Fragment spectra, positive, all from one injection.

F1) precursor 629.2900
peak 501.2301 999 C20H33N6O9+
peak 171.0763 291 C7H11N2O3+
peak 331.1607 262
peak 86.0601 185 C4H8NO+
peak 155.0815 145 C7H11N2O2+
peak 629.2859 139 precursor
peak 127.0864 138 C6H11N2O+
peak 185.0919 132 C8H13N2O3+
peak 357.1772 108
peak 242.1130 105 C10H16N3O4+
peak 260.1238 103 C10H18N3O5+
peak 157.0969 102 C7H13N2O2+
peak 143.0817 93 C6H11N2O2+
peak 224.1029 82 C10H14N3O3+
peak 169.1332 80 C9H17N2O+
peak 169.0967 77 C8H13N2O2+
peak 272.1600 74 C12H22N3O4+
peak 268.1290 70 C12H18N3O4+
peak 234.1086 57 C8H16N3O5+
peak 145.0608 57 C5H9N2O3+
peak 337.1507 54
peak 483.2216 54
peak 388.1789 53 C10H26N7O9+
peak 355.1611 47
peak 141.1023 45 C7H13N2O+
peak 339.1663 44
peak 226.1187 39
peak 329.1825 36
peak 311.1709 36
peak 313.1505 35
peak 216.0978 34
peak 611.2778 34
peak 101.0711 34
peak 189.0867 34
peak 396.1868 32
What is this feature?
C25H41N8O11+; most likely C25H40N8O11 as [M+H]+. No structure assigned. A better scan would help confirm this. Estimated probability 0.75. tR 0.5 min.
Ranked candidates for C25H40N8O11 [M+H]+: CC(C)C(NC(=O)C1CCCN1C(=O)CNC(=O)C(CCC(N)=O)NC(=O)C(CC(=O)O)NC(=O)CN)C(=O)NCC(=O)O (in silico) 0.12; something else 0.88

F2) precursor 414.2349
peak 244.1290 999 C10H18N3O4+
peak 187.1076 823 C8H15N2O3+
peak 155.0815 710 C7H11N2O2+
peak 127.0865 660 C6H11N2O+
peak 143.1178 275 C7H15N2O+
peak 171.1127 106 C8H15N2O2+
peak 353.1819 105 C16H25N4O5+ (C2H7NO lost)
peak 414.2338 90 precursor
peak 396.2241 67 C18H30N5O5+ (H2O lost)
peak 227.1024 66 C10H15N2O4+
peak 226.1184 54 C10H16N3O3+
peak 167.0814 47 C8H11N2O2+
peak 228.1340 34
Which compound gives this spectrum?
Likely CC(N)C(=O)NC(C(=O)NCC(=O)N1CCCC1C(=O)NC(C)C(=O)O)C(C)C or a close isomer (C18H31N5O6, [M+H]+). Class: Polypeptides. Estimated probability 0.73. tR 0.6 min.
Ranked candidates for C18H31N5O6 [M+H]+: CC(N)C(=O)NC(C(=O)NCC(=O)N1CCCC1C(=O)NC(C)C(=O)O)C(C)C 0.73; something else 0.27

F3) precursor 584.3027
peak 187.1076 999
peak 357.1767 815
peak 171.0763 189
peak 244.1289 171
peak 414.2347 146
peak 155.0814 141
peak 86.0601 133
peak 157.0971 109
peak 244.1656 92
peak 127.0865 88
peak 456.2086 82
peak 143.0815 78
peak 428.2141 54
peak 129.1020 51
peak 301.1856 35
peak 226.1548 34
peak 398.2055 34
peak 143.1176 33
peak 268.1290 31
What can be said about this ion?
By mass alone: 171.0763 C7H11N2O3+, 157.0971 C7H13N2O2+, 155.0814 C7H11N2O2+, 143.0815 C6H11N2O2+, 129.1020 C6H13N2O+, 127.0865 C6H11N2O+, 86.0601 C4H8NO+. Candidate ion formulas, none certain: C24H46N3O13+ 0.15. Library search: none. tR 0.6 min.

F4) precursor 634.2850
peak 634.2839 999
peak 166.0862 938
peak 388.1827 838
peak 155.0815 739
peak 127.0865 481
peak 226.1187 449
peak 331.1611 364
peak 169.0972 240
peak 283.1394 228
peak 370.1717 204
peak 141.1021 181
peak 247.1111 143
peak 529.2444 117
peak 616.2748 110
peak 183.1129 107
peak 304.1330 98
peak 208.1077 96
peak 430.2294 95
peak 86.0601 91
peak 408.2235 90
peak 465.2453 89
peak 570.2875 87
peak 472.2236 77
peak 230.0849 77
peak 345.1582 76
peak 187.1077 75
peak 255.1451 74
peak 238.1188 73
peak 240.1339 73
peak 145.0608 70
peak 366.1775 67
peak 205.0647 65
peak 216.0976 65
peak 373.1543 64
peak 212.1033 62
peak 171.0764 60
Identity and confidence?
Precursor loses H2O to 616.2748. By mass alone: 171.0764 C7H11N2O3+, 169.0972 C8H13N2O2+, 155.0815 C7H11N2O2+, 145.0608 C5H9N2O3+, 141.1021 C7H13N2O+, 127.0865 C6H11N2O+, 86.0601 C4H8NO+. No confident formula. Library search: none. tR 0.6 min.

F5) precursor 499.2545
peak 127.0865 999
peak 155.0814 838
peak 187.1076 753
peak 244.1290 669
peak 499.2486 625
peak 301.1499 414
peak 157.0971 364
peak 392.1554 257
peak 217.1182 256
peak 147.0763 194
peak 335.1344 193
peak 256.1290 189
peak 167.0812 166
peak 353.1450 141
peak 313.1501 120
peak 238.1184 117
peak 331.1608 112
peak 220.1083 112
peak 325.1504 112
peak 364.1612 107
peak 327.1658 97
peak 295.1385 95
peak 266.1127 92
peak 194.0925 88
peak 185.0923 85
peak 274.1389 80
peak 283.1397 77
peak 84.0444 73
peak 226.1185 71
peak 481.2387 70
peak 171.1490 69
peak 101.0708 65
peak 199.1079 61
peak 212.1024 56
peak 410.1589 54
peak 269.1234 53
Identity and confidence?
By mass alone: 171.1490 C9H19N2O+, 167.0812 C8H11N2O2+, 157.0971 C7H13N2O2+, 155.0814 C7H11N2O2+, 147.0763 C5H11N2O3+, 127.0865 C6H11N2O+, 101.0708 C4H9N2O+, 84.0444 C4H6NO+. No confident formula. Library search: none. tR 0.6 min.

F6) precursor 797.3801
peak 639.3098 999 C27H43N8O10+
peak 797.3786 618 precursor
peak 155.0815 385 C7H11N2O2+
peak 244.1293 380 C10H18N3O4+
peak 171.0763 359 C7H11N2O3+
peak 372.1884 339
peak 268.1286 321 C12H18N3O4+
peak 127.0866 318 C6H11N2O+
peak 641.2886 305 C26H41N8O11+
peak 86.0601 292 C4H8NO+
peak 398.2017 284 C16H32NO10+
peak 542.2575 229
peak 169.0970 223 C8H13N2O2+
peak 226.1192 193 C10H16N3O3+
peak 147.0762 187 C5H11N2O3+
peak 141.1022 165 C7H13N2O+
peak 211.1074 155 C10H15N2O3+
peak 204.0989 154
peak 142.0495 128 C6H8NO3+
peak 238.1185 122 C11H16N3O3+
peak 187.0717 109 C7H11N2O4+
peak 301.1505 99
peak 396.1877 97
peak 311.1718 97
peak 339.1656 92
peak 114.0550 92 C5H8NO2+
peak 374.1675 92
peak 159.0762 89 C6H11N2O3+
peak 544.2389 87
peak 429.2060 68
peak 228.0976 53 C9H14N3O4+
peak 130.0498 51 C5H8NO3+
peak 408.2274 48 C24H30N3O3+
peak 143.0818 44 C6H11N2O2+
peak 183.1131 43 C9H15N2O2+
peak 254.1120 41
Which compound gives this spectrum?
C33H53N10O13+; most likely C33H52N10O13 as [M+H]+. No structure assigned. Estimated probability 0.78. tR 0.6 min.

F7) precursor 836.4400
peak 836.4373 999 precursor
peak 127.0866 203 C6H11N2O+
peak 115.0865 133 C5H11N2O+
peak 155.0816 132 C7H11N2O2+
peak 283.1416 88 C13H15N8+
peak 226.1185 72 C10H16N3O3+
peak 101.0709 41 C4H9N2O+
peak 208.1094 36 C12H16O3+•
peak 312.1656 30 C12H26NO8+
peak 175.1189 26 C6H15N4O2+
peak 494.2427 23 C15H32N11O8+
peak 439.4276 23
peak 255.1452 23 C11H19N4O3+
peak 266.1137 22 C12H16N3O4+
peak 198.1237 22 C9H16N3O2+
peak 212.1412 22
peak 380.1936 22
peak 172.1080 19 C7H14N3O2+
peak 290.7355 18
peak 171.0446 18 C11H7O2+
peak 83.9177 17
peak 108.9146 17
What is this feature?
[M+H]+ of C35H57N13O11; a weak lead is CC(NC(=O)C1CCCN1C(=O)CN)C(=O)NCC(=O)N1CCCC1C(=O)NC(CCC(N)=O)C(=O)NCC(=O)N1CCCC1C(=O)NC(CCCN=C(N)N)C(=O)O or something close to it. Class: Polypeptides. Estimated probability 0.52. tR 0.6 min.
Ranked candidates for C35H57N13O11 [M+H]+: CC(NC(=O)C1CCCN1C(=O)CN)C(=O)NCC(=O)N1CCCC1C(=O)NC(CCC(N)=O)C(=O)NCC(=O)N1CCCC1C(=O)NC(CCCN=C(N)N)C(=O)O 0.41; something else 0.59

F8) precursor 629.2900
peak 272.1602 999 C12H22N3O4+
peak 169.1335 928 C9H17N2O+
peak 155.0815 846 C7H11N2O2+
peak 329.1816 530
peak 127.0866 491 C6H11N2O+
peak 197.1282 483 C10H17N2O2+
peak 337.1866 439
peak 101.0709 386 C4H9N2O+
peak 254.1498 370 C12H20N3O3+
peak 554.2566 269 C23H36N7O9+ (C2H5NO2 lost)
peak 629.2820 260 precursor
peak 84.0445 224 C4H6NO+
peak 226.1547 216 C11H20N3O2+
peak 266.1128 214 C12H16N3O4+
peak 127.0501 155 C5H7N2O2+
peak 173.0559 150 C6H9N2O4+
peak 365.1799 134 C16H29O9+
peak 536.2449 124 C23H34N7O8+ (C2H7NO3 lost)
peak 457.2402 120
peak 238.0823 112 C10H12N3O4+
peak 501.2293 108 C20H33N6O9+
peak 171.0765 108 C7H11N2O3+
peak 190.0823 103 C6H12N3O4+
peak 175.1074 102 C7H15N2O3+
peak 266.0764 101 C11H12N3O5+
peak 358.1358 100
peak 187.1080 99 C8H15N2O3+
peak 295.1040 97 C12H15N4O5+
peak 86.0601 95 C4H8NO+
peak 226.0820 91 C9H12N3O4+
peak 340.1245 88
peak 270.1082 82 C11H16N3O5+
peak 301.1127 81 C10H21O10+
peak 369.1765 79
peak 537.2311 78 C23H33N6O9+ (C2H8N2O2 lost)
peak 168.0769 77 C7H10N3O2+
Annotation?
C25H41N8O11+; most likely C25H40N8O11 as [M+H]+. No structure assigned. Estimated probability 0.82. tR 0.6 min.
Ranked candidates for C25H40N8O11 [M+H]+: CC(C)C(NC(=O)C1CCCN1C(=O)CNC(=O)C(CCC(N)=O)NC(=O)C(CC(=O)O)NC(=O)CN)C(=O)NCC(=O)O (in silico) 0.17; something else 0.83

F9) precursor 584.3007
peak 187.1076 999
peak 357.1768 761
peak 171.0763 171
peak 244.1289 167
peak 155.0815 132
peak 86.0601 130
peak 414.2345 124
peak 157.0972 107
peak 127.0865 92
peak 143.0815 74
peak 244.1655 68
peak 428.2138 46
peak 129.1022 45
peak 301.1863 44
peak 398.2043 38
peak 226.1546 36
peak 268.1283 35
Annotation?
By mass alone: 171.0763 C7H11N2O3+, 157.0972 C7H13N2O2+, 155.0815 C7H11N2O2+, 143.0815 C6H11N2O2+, 127.0865 C6H11N2O+, 86.0601 C4H8NO+. No confident formula. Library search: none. tR 0.6 min.

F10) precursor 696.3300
peak 127.0866 999 C6H11N2O+
peak 696.3317 938 precursor
peak 155.0815 453 C7H11N2O2+
peak 372.1878 310
peak 226.1187 265 C10H16N3O3+
peak 542.2553 258 C22H36N7O9+
peak 115.0865 152 C5H11N2O+
peak 250.1179 148 C12H16N3O3+
peak 171.0763 120 C7H11N2O3+
peak 86.0602 99 C4H8NO+
peak 268.1289 97 C12H18N3O4+
peak 639.3105 91 C27H43N8O10+ (C2H3NO lost)
peak 198.1229 82 C9H16N3O2+
peak 257.1244 81 C10H17N4O4+
peak 550.2592 81 C19H36N9O10+
peak 355.1599 80 C14H27O10+
peak 607.2842 55 C26H39N8O9+ (C3H7NO2 lost)
peak 101.0710 51 C4H9N2O+
peak 325.1500 51
peak 285.1562 50
peak 228.0975 48 C9H14N3O4+
peak 283.1397 45
peak 396.1890 43
peak 533.2359 40
peak 139.0864 38
peak 258.1074 38
peak 429.2102 36
peak 678.3168 36
What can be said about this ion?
C29H46N9O11+; most likely C29H45N9O11 as [M+H]+. No structure assigned. Estimated probability 0.85. tR 0.6 min.
Ranked candidates for C29H45N9O11 [M+H]+: CC(NC(=O)CNC(=O)C(CCC(N)=O)NC(=O)C1CCCN1C(=O)CNC(=O)C1CC(O)CN1C(=O)C1CCCN1C(=O)CN)C(=O)O (in silico) 0.21; something else 0.79

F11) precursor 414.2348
peak 244.1291 999 C10H18N3O4+
peak 187.1076 825 C8H15N2O3+
peak 155.0814 694 C7H11N2O2+
peak 127.0865 643 C6H11N2O+
peak 143.1178 273 C7H15N2O+
peak 353.1819 115 C16H25N4O5+ (C2H7NO lost)
peak 171.1127 114 C8H15N2O2+
peak 414.2345 90 precursor
peak 227.1025 70 C10H15N2O4+
peak 396.2242 65 C18H30N5O5+ (H2O lost)
peak 226.1187 62 C10H16N3O3+
peak 167.0815 47 C8H11N2O2+
peak 228.1341 32
Identity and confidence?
Likely CC(N)C(=O)NC(C(=O)NCC(=O)N1CCCC1C(=O)NC(C)C(=O)O)C(C)C or a close isomer (C18H31N5O6, [M+H]+). Class: Polypeptides. Estimated probability 0.73. tR 0.7 min.
Ranked candidates for C18H31N5O6 [M+H]+: CC(N)C(=O)NC(C(=O)NCC(=O)N1CCCC1C(=O)NC(C)C(=O)O)C(C)C 0.73; something else 0.27

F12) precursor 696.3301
peak 127.0866 999 C6H11N2O+
peak 696.3313 939 precursor
peak 155.0814 486 C7H11N2O2+
peak 226.1187 298 C10H16N3O3+
peak 372.1877 275
peak 542.2562 240 C22H36N7O9+
peak 250.1192 128 C12H16N3O3+
peak 115.0865 124 C5H11N2O+
peak 171.0764 109 C7H11N2O3+
peak 268.1287 105 C12H18N3O4+
peak 86.0602 103 C4H8NO+
peak 550.2624 91 C24H36N7O8+
peak 396.1887 80
peak 533.2351 67 C24H33N6O8+
peak 101.0711 67 C4H9N2O+
peak 355.1605 62
peak 257.1252 61
peak 283.1396 58
peak 639.3096 57 C27H43N8O10+ (C2H3NO lost)
peak 285.1552 56
peak 678.3195 53 C29H44N9O10+ (H2O lost)
peak 325.1517 51
peak 198.1233 50 C9H16N3O2+
peak 222.1236 44 C11H16N3O2+
peak 436.1813 44 C18H30NO11+
peak 607.2877 44
peak 211.1077 41 C10H15N2O3+
peak 422.2055 39
Best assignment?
C29H46N9O11+; most likely C29H45N9O11 as [M+H]+. No structure assigned. Estimated probability 0.85. tR 0.7 min.
Ranked candidates for C29H45N9O11 [M+H]+: CC(NC(=O)CNC(=O)C(CCC(N)=O)NC(=O)C1CCCN1C(=O)CNC(=O)C1CC(O)CN1C(=O)C1CCCN1C(=O)CN)C(=O)O (in silico) 0.21; something else 0.79

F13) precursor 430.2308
peak 189.0869 999 C7H13N2O4+
peak 155.0815 609 C7H11N2O2+
peak 127.0865 445 C6H11N2O+
peak 86.0965 430 C5H12N+
peak 86.0601 316 C4H8NO+
peak 268.1655 94 C13H22N3O3+
peak 244.1292 80 C10H18N3O4+
peak 240.1705 75 C12H22N3O2+
peak 260.1243 65 C10H18N3O5+
peak 187.1075 64 C8H15N2O3+
peak 183.1493 53 C10H19N2O+
peak 325.1858 48
peak 412.2175 37
peak 250.1551 34
peak 297.1921 30
Which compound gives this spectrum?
C18H32N5O7+; most likely C18H31N5O7 as [M+H]+. No structure assigned. Class: Polypeptides. Estimated probability 0.76. tR 0.7 min.
Ranked candidates for C18H31N5O7 [M+H]+: CC(C)CC(NC(=O)C1CCCN1C(=O)CN)C(=O)NCC(=O)NC(CO)C(=O)O 0.07; CCC(C)C(NC(=O)C1CCCN1C(=O)CN)C(=O)NCC(=O)NC(CO)C(=O)O 0.04; something else 0.89

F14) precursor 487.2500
peak 317.1453 999 C12H21N4O6+
peak 147.0763 443 C5H11N2O3+
peak 86.0601 358 C4H8NO+
peak 204.0979 264 C7H14N3O4+
peak 171.0764 228 C7H11N2O3+
peak 130.0499 210 C5H8NO3+
peak 143.0814 168 C6H11N2O2+
peak 187.0715 133 C7H11N2O4+
peak 187.1075 132 C8H15N2O3+
peak 143.1178 87 C7H15N2O+
peak 86.0965 79 C5H12N+
peak 155.0815 70 C7H11N2O2+
peak 127.0863 61 C6H11N2O+
peak 244.1292 60 C10H18N3O4+
peak 170.0449 60 C7H8NO4+
peak 189.0871 56 C7H13N2O4+
peak 101.0711 50 C4H9N2O+
peak 300.1186 50 C12H18N3O6+
peak 84.0446 43 C4H6NO+
peak 299.1332 35
peak 246.1077 34
Which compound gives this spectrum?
Best ion formula, uncertain: C20H35N6O8+. A better scan would help confirm this. Estimated probability 0.60. tR 0.7 min.

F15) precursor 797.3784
peak 639.3105 999
peak 797.3806 895 precursor
peak 641.2922 655
peak 398.2034 572
peak 244.1284 530 C10H18N3O4+
peak 171.0760 480 C7H11N2O3+
peak 155.0818 469 C7H11N2O2+
peak 127.0866 450 C6H11N2O+
peak 268.1292 287 C12H18N3O4+
peak 147.0764 284 C5H11N2O3+
peak 544.2371 280 C21H34N7O10+
peak 372.1866 270
peak 86.0602 245 C4H8NO+
peak 301.1508 200 C12H21N4O5+
peak 226.1187 193 C10H16N3O3+
peak 114.0546 191 C5H8NO2+
peak 542.2570 183
peak 169.0971 174 C8H13N2O2+
peak 204.0983 164 C7H14N3O4+
peak 374.1656 158
peak 211.1075 140 C10H15N2O3+
peak 142.0498 86 C6H8NO3+
peak 187.0713 86 C7H11N2O4+
peak 143.0818 84 C6H11N2O2+
peak 238.1191 83 C11H16N3O3+
peak 624.2601 83 C21H38N9O13+
peak 429.2058 78
peak 141.1023 68 C7H13N2O+
peak 170.0446 67 C7H8NO4+
peak 242.1127 64
peak 157.0973 63 C7H13N2O2+
peak 299.1349 58
peak 357.1402 57
peak 181.0603 57 C8H9N2O3+
peak 183.0761 54 C8H11N2O3+
peak 133.0604 53 C4H9N2O3+
Which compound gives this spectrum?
C33H53N10O13+; most likely C33H52N10O13 as [M+H]+. No structure assigned. Estimated probability 0.77. tR 0.7 min.

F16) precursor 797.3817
peak 797.3774 999 precursor
peak 641.2884 719 C26H41N8O11+
peak 639.3112 676
peak 155.0814 551 C7H11N2O2+
peak 244.1285 537 C10H18N3O4+
peak 398.2033 513
peak 127.0865 483 C6H11N2O+
peak 372.1866 340
peak 268.1291 296 C12H18N3O4+
peak 171.0768 292 C7H11N2O3+
peak 542.2557 277
peak 86.0601 242 C4H8NO+
peak 147.0763 195 C5H11N2O3+
peak 142.0498 189 C6H8NO3+
peak 301.1498 143
peak 544.2386 142
peak 211.1072 97 C10H15N2O3+
peak 226.1188 97 C10H16N3O3+
peak 238.1179 92 C11H16N3O3+
peak 669.3209 78
peak 141.1019 76 C7H13N2O+
peak 224.1034 74 C10H14N3O3+
peak 325.1516 68
peak 143.0814 66 C6H11N2O2+
peak 254.1146 62
peak 374.1669 61
peak 183.0753 57
peak 256.1292 56 C11H18N3O4+
peak 357.1404 52
peak 169.0971 52 C8H13N2O2+
peak 157.0979 52 C7H13N2O2+
peak 351.1660 51
peak 304.2779 48
peak 165.1015 48 C9H13N2O+
peak 558.4052 47
peak 185.0919 47 C8H13N2O3+
Which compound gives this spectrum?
C33H53N10O13+; most likely C33H52N10O13 as [M+H]+. No structure assigned. Estimated probability 0.77. tR 0.7 min.

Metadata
Source: Bacillus
Mass spectrometer: Q Exactive
Study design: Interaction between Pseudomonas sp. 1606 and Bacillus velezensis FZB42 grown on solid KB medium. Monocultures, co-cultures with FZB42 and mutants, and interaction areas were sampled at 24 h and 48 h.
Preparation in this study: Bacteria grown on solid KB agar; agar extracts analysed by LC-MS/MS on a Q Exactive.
Sample metadata: time: 48 h; strain: FZB42
Project: Pseud Bac interaction
